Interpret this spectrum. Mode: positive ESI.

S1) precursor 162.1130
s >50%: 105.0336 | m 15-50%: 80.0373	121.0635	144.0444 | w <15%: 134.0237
Tentative composition C7H16NO3+. This scan alone may not settle the call. tR 10.1 min.

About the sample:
Source given for the study: chemicals
Mass spectrometer: Q Exactive Plus
Study design: Swab extracts in 50% ethanol were compared with standards, blanks and pooled QC runs.
Treatment: carnitine spot, 10 uM
Material: skin swab extract
Setting: one swab
Extract: 50% ethanol
Method: positive mode, Q Exactive Plus
Dataset: Swab revision data redo 11 22 2022 backup data
Keywords: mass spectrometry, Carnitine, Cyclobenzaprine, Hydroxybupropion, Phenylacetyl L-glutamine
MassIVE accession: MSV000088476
